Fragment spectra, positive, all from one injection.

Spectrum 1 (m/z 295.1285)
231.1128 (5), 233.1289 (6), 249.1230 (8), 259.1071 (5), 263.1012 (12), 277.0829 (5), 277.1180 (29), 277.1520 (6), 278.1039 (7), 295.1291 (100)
No formula scored well. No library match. It comes off at 2.2 min.

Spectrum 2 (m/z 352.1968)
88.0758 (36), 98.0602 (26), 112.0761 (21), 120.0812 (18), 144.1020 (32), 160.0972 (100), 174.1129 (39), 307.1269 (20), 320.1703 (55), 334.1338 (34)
Low-mass fragments fit 160.0972 C7H14NO3+, 120.0812 C8H10N+, 112.0761 C6H10NO+, 88.0758 C4H10NO+. Commonly read as 120.0812 (phenylalanine immonium), though other structures fit. No formula scored well. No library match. It comes off at 2.3 min.

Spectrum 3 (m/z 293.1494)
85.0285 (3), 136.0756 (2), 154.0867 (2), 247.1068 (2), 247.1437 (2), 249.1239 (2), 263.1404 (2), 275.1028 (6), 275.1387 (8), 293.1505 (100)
Low-mass fragments fit 154.0867 C8H12NO2+, 85.0285 C4H5O2+. No formula scored well. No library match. It comes off at 2.3 min.

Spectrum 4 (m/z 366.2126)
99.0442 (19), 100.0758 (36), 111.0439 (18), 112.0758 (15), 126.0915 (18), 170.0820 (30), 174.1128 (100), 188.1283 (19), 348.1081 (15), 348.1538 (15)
Low-mass fragments fit 170.0820 C8H12NO3+. No formula scored well. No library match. It comes off at 2.3 min.

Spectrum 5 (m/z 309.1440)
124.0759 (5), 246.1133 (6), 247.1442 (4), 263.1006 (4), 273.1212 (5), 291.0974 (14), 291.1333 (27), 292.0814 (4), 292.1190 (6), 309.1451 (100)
No formula scored well. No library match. It comes off at 2.3 min.

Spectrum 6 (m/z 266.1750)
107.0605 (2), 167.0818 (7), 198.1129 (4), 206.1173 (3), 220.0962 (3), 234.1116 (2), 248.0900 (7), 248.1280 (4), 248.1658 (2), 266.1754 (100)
No formula scored well. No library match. It comes off at 2.3 min.

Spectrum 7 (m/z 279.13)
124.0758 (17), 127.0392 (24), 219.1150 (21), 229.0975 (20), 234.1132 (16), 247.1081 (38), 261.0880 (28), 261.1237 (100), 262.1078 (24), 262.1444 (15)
No formula scored well. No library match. It comes off at 2.4 min.

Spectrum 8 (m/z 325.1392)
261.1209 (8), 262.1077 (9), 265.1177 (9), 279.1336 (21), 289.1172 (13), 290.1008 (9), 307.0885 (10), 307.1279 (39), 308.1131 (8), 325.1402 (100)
No formula scored well. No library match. It comes off at 2.4 min.

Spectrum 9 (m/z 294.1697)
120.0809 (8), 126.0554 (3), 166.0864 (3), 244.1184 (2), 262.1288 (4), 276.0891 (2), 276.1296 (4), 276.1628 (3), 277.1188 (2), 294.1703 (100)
Low-mass fragments fit 126.0554 C6H8NO2+, 120.0809 C8H10N+. Commonly read as 120.0809 (phenylalanine immonium), though other structures fit. No formula scored well. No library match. It comes off at 2.4 min.

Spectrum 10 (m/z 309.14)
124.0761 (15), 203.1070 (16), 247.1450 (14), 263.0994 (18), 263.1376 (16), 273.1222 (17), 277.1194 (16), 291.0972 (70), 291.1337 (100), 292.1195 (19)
Likely metal adduct ion. Confidence 0.63. It comes off at 2.4 min.

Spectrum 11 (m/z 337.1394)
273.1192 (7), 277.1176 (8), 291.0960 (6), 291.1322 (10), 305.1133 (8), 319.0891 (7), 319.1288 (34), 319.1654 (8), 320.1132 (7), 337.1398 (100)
No formula scored well. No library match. It comes off at 2.4 min.

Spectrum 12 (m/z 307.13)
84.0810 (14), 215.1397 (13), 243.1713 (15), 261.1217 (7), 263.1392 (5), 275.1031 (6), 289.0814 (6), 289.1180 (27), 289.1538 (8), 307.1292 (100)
Low-mass fragments fit 84.0810 C5H10N+. Commonly read as 84.0810 (lysine or pipecolate immonium), though other structures fit. No formula scored well. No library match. It comes off at 2.5 min.

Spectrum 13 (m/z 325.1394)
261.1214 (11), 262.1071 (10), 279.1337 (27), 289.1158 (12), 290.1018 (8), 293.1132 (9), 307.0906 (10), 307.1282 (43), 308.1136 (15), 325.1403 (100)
No formula scored well. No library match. It comes off at 2.5 min.

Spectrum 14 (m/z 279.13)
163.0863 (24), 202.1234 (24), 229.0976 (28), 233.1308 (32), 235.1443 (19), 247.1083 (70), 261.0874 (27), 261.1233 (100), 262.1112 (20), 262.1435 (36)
No formula scored well. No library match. It comes off at 2.5 min.

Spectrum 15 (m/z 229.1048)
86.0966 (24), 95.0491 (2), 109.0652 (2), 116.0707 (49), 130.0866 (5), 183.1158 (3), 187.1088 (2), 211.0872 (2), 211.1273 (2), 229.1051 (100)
Low-mass fragments fit 86.0966 C5H12N+. Commonly read as 86.0966 (leucine or isoleucine immonium), though other structures fit. No formula scored well. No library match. It comes off at 2.5 min.

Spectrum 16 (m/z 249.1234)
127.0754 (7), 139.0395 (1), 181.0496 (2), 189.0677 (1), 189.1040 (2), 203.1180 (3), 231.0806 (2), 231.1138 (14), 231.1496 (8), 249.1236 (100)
Low-mass fragments fit 139.0395 C7H7O3+. No formula scored well. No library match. It comes off at 2.5 min.

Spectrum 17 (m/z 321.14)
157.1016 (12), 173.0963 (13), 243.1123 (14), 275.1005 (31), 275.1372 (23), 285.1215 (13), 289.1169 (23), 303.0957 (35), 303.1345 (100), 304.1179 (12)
Likely calcium adduct ion: CaC11H27N3O3S+. Confidence 0.54. It comes off at 2.5 min.

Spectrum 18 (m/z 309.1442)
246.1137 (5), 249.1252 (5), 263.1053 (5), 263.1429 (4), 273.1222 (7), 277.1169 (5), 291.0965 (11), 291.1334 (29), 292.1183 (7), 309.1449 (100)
No formula scored well. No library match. It comes off at 2.5 min.

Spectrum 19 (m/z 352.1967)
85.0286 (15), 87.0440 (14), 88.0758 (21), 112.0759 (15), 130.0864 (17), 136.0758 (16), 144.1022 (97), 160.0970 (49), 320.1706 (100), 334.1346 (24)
Low-mass fragments fit 88.0758 C4H10NO+, 87.0440 C4H7O2+, 85.0286 C4H5O2+. No formula scored well. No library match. It comes off at 2.5 min.

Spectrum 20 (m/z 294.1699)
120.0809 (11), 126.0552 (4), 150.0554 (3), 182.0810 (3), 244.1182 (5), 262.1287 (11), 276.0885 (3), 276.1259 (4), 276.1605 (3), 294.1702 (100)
Low-mass fragments fit 120.0809 C8H10N+. Commonly read as 120.0809 (phenylalanine immonium), though other structures fit. No formula scored well. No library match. It comes off at 2.6 min.

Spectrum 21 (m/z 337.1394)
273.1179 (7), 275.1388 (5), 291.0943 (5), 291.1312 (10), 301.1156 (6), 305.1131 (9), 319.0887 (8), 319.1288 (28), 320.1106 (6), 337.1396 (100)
No formula scored well. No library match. It comes off at 2.6 min.

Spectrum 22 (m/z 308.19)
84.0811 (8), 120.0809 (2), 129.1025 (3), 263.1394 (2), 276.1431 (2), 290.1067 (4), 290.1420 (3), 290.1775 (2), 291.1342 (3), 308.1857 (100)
Low-mass fragments fit 120.0809 C8H10N+, 84.0811 C5H10N+. Commonly read as 120.0809 (phenylalanine immonium), 84.0811 (lysine or pipecolate immonium), though other structures fit. No formula scored well. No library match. It comes off at 2.6 min.

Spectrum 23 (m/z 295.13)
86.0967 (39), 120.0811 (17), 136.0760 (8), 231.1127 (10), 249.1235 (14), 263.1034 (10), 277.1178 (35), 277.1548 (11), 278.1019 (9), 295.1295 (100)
Low-mass fragments fit 136.0760 C8H10NO+, 120.0811 C8H10N+, 86.0967 C5H12N+. Commonly read as 136.0760 (tyrosine immonium), 120.0811 (phenylalanine immonium), 86.0967 (leucine or isoleucine immonium), though other structures fit. No formula scored well. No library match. It comes off at 2.6 min.

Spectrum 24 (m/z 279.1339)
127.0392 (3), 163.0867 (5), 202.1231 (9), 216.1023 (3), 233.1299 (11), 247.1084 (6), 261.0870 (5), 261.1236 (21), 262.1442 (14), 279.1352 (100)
No formula scored well. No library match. It comes off at 2.6 min.

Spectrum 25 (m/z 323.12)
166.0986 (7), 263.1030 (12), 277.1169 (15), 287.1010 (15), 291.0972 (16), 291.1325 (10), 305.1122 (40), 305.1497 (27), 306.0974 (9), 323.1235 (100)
No formula scored well. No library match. It comes off at 2.6 min.

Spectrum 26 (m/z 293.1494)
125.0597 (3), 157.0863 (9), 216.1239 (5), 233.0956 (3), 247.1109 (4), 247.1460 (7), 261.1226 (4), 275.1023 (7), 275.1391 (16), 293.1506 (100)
No formula scored well. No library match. It comes off at 2.6 min.

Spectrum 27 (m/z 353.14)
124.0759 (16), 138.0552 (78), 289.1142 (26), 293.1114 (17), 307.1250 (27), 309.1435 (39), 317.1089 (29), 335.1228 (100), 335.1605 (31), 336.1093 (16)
Likely metal adduct ion. Confidence 0.58. It comes off at 2.6 min.

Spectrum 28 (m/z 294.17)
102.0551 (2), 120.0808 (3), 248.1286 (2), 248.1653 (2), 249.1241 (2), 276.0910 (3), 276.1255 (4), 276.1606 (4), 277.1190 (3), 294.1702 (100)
Low-mass fragments fit 120.0808 C8H10N+, 102.0551 C4H8NO2+. Commonly read as 120.0808 (phenylalanine immonium), though other structures fit. No formula scored well. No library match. It comes off at 2.7 min.

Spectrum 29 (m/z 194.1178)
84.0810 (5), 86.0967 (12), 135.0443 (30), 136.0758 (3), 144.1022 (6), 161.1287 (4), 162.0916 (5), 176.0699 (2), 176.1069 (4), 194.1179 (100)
Low-mass fragments fit 86.0967 C5H12N+, 84.0810 C5H10N+. Commonly read as 86.0967 (leucine or isoleucine immonium), 84.0810 (lysine or pipecolate immonium), though other structures fit. No formula scored well. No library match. It comes off at 2.7 min.

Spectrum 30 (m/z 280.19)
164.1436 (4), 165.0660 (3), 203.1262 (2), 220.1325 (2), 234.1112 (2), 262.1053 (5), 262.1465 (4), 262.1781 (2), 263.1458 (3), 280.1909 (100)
Low-mass fragments fit 164.1436 C11H18N+. No formula scored well. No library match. It comes off at 2.7 min.

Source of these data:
Source given for the study: environmental samples
Mass spectrometer: Q Exactive
Material: seawater dissolved organic matter
Extract: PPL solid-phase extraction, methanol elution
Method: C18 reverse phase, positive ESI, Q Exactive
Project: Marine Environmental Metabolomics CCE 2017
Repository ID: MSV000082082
